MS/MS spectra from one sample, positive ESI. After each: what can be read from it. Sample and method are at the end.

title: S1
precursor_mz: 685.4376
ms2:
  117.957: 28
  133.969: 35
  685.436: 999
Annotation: Best ion formula, uncertain: C42H63NaO4P+. Another ion of the same compound would help confirm this. Elutes at 684 s.

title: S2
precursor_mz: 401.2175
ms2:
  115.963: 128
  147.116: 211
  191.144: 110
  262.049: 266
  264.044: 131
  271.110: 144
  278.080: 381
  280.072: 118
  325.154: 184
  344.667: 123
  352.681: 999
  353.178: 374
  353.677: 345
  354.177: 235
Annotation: Likely metal adduct ion. Elutes at 686 s.

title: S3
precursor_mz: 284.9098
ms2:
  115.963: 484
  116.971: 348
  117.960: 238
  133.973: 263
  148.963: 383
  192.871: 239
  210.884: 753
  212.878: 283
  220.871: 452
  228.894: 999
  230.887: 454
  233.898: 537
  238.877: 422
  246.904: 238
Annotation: Likely inorganic or metal-containing ion. Elutes at 692 s.

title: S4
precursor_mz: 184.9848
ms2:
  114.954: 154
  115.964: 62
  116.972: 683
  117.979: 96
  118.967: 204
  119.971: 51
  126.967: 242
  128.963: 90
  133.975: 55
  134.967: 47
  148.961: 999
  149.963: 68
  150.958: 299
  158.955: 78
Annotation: Likely inorganic or metal-containing ion. Elutes at 702 s.

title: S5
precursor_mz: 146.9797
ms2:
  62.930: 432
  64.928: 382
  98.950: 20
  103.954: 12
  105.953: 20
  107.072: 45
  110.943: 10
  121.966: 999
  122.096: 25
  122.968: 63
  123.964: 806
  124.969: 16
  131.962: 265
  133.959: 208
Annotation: Likely inorganic or metal-containing ion. Elutes at 728 s.

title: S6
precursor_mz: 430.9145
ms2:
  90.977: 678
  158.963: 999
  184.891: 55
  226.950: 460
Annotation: Probably not a sample metabolite as such: salt cluster ion, C6H6O12Na7+. Elutes at 729 s.

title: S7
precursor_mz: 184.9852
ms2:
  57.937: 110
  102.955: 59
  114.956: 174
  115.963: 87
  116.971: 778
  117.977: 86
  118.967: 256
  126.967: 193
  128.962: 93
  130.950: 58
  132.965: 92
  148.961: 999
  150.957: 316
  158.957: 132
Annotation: Likely inorganic or metal-containing ion. Elutes at 732 s.

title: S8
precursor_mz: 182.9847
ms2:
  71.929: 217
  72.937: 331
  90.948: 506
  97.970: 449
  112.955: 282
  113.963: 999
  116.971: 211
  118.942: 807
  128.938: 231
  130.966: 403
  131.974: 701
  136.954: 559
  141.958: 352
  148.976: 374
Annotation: Likely inorganic or metal-containing ion. Elutes at 745 s.

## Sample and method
Source: Mus musculus
Mass spectrometer: impact
Preparation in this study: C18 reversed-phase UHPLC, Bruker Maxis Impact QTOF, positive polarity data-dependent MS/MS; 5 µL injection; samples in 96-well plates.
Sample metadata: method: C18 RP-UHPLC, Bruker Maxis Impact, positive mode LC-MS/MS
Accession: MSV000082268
